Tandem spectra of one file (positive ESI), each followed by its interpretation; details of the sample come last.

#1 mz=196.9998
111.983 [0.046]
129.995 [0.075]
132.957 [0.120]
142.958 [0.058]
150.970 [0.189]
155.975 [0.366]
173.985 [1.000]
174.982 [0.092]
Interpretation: Likely inorganic or metal-containing ion. tR 42 s.

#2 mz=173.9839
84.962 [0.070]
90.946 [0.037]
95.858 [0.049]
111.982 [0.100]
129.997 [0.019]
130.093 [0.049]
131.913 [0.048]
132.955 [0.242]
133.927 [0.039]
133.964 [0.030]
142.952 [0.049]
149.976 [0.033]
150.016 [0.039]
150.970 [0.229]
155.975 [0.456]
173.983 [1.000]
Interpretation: Likely inorganic or metal-containing ion. tR 43 s.

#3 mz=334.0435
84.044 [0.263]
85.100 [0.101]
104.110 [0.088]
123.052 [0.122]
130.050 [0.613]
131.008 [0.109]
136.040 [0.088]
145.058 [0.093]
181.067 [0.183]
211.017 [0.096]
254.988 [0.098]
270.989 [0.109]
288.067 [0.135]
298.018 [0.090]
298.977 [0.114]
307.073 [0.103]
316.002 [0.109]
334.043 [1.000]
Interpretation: Fragments with one fitting formula: 130.050 C5H8NO3+, 84.044 C4H6NO+. Commonly read as 84.044 (glutamate or glutamine fragment), though other structures fit. tR 44 s.

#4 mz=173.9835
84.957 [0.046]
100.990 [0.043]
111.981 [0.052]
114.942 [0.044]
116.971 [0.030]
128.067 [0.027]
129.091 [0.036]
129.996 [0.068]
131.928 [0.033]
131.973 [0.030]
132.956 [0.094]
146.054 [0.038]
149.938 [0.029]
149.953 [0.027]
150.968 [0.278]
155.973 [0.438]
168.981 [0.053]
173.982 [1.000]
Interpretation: Likely inorganic or metal-containing ion. tR 44 s.

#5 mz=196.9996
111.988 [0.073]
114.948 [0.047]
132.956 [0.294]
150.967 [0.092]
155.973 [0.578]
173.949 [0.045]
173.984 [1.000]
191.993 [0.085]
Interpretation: Likely inorganic or metal-containing ion. tR 45 s.

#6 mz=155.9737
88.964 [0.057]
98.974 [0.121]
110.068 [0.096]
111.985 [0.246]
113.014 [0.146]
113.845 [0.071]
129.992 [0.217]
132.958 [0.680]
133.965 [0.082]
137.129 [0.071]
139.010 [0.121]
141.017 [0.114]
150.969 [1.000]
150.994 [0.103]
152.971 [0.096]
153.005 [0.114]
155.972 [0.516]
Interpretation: Likely inorganic or metal-containing ion. tR 46 s.

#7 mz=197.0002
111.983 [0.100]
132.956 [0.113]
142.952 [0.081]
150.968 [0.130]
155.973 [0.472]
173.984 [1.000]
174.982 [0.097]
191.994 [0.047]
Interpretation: Likely inorganic or metal-containing ion. tR 46 s.

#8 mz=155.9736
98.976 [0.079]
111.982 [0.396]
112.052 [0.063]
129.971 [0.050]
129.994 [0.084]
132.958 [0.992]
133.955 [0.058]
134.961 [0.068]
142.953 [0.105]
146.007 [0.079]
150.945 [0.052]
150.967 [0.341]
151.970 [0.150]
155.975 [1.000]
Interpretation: Likely inorganic or metal-containing ion. tR 47 s.

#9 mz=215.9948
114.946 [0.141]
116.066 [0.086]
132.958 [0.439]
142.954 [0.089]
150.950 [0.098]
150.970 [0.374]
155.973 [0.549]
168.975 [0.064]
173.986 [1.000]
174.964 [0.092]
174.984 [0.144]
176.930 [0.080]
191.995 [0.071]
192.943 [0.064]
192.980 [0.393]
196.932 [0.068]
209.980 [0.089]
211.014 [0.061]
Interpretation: Likely inorganic or metal-containing ion. tR 47 s.

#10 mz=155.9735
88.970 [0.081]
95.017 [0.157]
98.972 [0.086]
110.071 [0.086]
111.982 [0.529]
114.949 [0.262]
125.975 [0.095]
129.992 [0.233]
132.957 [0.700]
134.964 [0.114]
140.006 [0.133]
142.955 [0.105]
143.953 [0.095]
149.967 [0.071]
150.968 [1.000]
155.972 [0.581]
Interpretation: Likely inorganic or metal-containing ion. tR 47 s.

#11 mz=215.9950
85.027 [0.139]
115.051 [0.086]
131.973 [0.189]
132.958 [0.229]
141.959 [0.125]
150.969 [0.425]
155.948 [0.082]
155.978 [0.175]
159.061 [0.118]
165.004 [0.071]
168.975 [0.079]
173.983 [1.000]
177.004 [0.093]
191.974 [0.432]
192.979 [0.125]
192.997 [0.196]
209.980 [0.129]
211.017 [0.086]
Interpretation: Likely inorganic or metal-containing ion. tR 48 s.

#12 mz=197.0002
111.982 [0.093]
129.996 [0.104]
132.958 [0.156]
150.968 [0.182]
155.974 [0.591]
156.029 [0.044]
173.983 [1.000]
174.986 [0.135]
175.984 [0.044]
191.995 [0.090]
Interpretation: Likely inorganic or metal-containing ion. tR 49 s.

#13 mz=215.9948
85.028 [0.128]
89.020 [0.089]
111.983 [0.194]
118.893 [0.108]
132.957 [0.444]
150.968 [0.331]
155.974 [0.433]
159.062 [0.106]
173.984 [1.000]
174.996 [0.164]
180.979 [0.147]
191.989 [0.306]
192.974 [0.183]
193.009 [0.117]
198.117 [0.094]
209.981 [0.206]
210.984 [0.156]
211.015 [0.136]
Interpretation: Likely inorganic or metal-containing ion. This scan alone may not settle the call. tR 49 s.

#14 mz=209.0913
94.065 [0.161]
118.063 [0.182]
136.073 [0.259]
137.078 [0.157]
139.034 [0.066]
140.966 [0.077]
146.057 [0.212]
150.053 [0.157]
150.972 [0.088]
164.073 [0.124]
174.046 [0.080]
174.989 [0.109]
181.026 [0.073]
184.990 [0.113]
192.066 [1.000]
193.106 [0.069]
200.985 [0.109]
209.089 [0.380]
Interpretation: Ion C10H13N2O3+, likely [M+H]+ of C10H12N2O3; structure open. tR 50 s.
Possible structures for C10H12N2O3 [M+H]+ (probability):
- Kynurenine, Nc1ccccc1C(=O)CC(N)C(=O)O (4%)
- 3-(2-aminoethyl)-1H-indole-4,5,7-triol, NCCc1c[nH]c2c(O)cc(O)c(O)c12 (4%)
- 3-(2-aminoethyl)-1H-indole-5,6,7-triol, NCCc1c[nH]c2c(O)c(O)c(O)cc12 (3%)
- something else (89%)
Peak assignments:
- 209.089 C10H13N2O3+ (precursor)
- 192.066 C10H10NO3+ (NH3 lost)
- 150.053 C8H8NO2+ (C2H5NO lost)
- 94.065 C6H8N+

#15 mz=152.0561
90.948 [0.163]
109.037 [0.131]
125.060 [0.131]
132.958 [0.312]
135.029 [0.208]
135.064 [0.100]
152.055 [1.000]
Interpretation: Best ion formula, uncertain: C5H6N5O+. tR 52 s.

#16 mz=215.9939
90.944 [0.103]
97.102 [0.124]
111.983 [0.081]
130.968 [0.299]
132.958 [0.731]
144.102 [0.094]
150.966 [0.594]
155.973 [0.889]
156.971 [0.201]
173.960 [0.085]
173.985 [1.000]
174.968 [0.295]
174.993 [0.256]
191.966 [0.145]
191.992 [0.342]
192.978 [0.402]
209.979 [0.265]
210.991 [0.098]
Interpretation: Likely inorganic or metal-containing ion. tR 55 s.

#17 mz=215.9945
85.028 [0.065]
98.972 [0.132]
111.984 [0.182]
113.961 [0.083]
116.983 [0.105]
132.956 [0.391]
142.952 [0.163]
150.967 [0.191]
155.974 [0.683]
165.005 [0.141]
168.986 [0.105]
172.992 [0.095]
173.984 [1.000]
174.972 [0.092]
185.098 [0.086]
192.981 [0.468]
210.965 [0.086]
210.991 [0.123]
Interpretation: Likely inorganic or metal-containing ion. tR 56 s.

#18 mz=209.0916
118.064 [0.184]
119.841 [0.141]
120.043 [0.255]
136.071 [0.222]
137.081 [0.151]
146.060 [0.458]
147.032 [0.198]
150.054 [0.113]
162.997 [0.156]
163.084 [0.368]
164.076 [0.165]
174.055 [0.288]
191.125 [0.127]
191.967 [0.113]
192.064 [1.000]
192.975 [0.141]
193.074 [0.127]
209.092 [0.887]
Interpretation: The ion is C10H13N2O3+. This scan alone may not settle the call. tR 56 s.
Peak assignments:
- 209.092 C10H13N2O3+ (precursor)
- 192.064 C10H10NO3+ (NH3 lost)
- 174.055 C10H8NO2+ (H2O + NH3 lost)
- 150.054 C8H8NO2+ (C2H5NO lost)
- 147.032 C8H5NO2+•
- 146.060 C9H8NO+ (CH5NO2 lost)
- 120.043 C7H6NO+ (C3H7NO2 lost)
- 118.064 C8H8N+ (C2H5NO3 lost)

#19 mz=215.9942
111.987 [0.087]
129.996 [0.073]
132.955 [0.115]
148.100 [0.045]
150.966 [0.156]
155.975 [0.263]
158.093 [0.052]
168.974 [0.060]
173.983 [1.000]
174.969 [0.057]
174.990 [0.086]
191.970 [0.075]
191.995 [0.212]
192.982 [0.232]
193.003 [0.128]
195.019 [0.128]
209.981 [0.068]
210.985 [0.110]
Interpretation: Likely inorganic or metal-containing ion. tR 57 s.

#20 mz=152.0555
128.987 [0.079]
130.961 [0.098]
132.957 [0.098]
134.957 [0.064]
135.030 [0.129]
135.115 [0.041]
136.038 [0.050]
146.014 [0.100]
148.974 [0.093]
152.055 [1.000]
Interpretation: Best ion formula, uncertain: C5H6N5O+. This scan alone may not settle the call. tR 57 s.

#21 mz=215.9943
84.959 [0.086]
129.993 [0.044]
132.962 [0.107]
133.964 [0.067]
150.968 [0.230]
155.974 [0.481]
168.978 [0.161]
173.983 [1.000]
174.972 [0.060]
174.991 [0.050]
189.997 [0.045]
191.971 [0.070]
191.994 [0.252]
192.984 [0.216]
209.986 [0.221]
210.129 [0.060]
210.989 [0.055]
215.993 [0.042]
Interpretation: Likely inorganic or metal-containing ion. tR 58 s.

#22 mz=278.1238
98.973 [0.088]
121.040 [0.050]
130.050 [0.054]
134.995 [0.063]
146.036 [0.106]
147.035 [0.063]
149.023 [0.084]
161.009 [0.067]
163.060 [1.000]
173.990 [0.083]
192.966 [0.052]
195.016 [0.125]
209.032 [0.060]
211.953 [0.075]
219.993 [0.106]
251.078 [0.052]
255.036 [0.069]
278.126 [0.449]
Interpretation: Tentatively Queuine, Nc1nc2[nH]cc(CNC3C=CC(O)C3O)c2c(=O)[nH]1 (C12H15N5O3, [M+H]+). tR 59 s.
Possible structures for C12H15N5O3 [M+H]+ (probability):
- Queuine, Nc1nc2[nH]cc(CNC3C=CC(O)C3O)c2c(=O)[nH]1 (58%)
- something else (42%)
Peak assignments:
- 278.126 C12H16N5O3+ (precursor)
- 163.060 C7H7N4O+
- 149.023 C8H5O3+
- 146.036 C9H6O2+•

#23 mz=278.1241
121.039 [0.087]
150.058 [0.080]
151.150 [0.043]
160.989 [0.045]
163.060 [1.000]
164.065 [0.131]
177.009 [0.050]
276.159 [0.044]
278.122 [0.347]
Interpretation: Tentatively Queuine, Nc1nc2[nH]cc(CNC3C=CC(O)C3O)c2c(=O)[nH]1 (C12H15N5O3, [M+H]+). This scan alone may not settle the call. tR 61 s.
Possible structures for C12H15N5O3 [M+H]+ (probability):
- Queuine, Nc1nc2[nH]cc(CNC3C=CC(O)C3O)c2c(=O)[nH]1 (69%)
- something else (31%)
Peak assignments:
- 278.122 C12H16N5O3+ (precursor)
- 163.060 C7H7N4O+
- 121.039 C6H5N2O+

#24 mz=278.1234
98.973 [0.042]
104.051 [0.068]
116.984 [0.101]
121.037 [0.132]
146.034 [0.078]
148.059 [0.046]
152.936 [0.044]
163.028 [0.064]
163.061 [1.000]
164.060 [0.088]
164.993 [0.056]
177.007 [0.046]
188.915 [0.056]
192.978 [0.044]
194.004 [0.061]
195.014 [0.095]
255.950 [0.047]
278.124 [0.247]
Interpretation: [M+H]+ of C12H15N5O3, probably Queuine, Nc1nc2[nH]cc(CNC3C=CC(O)C3O)c2c(=O)[nH]1. Likely class: Pyrrolopyrimidines. tR 62 s.
Possible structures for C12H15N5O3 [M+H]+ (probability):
- Queuine, Nc1nc2[nH]cc(CNC3C=CC(O)C3O)c2c(=O)[nH]1 (74%)
- something else (26%)
Peak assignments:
- 278.124 C12H16N5O3+ (precursor)
- 163.061 C7H7N4O+ (*Cc1c[nH]c2nc(N)[nH]c(=O)c12)
- 146.034 C7H4N3O+

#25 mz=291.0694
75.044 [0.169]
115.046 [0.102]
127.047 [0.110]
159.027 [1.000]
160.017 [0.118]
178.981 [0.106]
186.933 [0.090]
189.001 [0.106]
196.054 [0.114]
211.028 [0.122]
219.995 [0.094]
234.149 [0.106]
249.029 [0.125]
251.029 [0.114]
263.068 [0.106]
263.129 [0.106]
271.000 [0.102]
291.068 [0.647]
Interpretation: Tentatively Inosine, O=c1nc[nH]c2c1ncn2C1OC(CO)C(O)C1O (C10H12N4O5, [M+Na]+). Likely class: Purine nucleosides. This scan alone may not settle the call. tR 62 s.
Possible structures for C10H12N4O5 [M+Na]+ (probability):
- Inosine, O=c1nc[nH]c2c1ncn2C1OC(CO)C(O)C1O (69%)
- Allopurinol riboside, OCC1OC(n2ncc3c(O)ncnc32)C(O)C1O (4%)
- something else (27%)
Peak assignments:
- 291.068 C10H12N4NaO5+ (precursor)
- 159.027 C5H4N4NaO+
- 127.047 C3H8N2NaO2+
- 75.044 C3H7O2+

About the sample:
Source: Mus musculus
Acquired on: maXis
Health: autism spectrum disorder model
Study: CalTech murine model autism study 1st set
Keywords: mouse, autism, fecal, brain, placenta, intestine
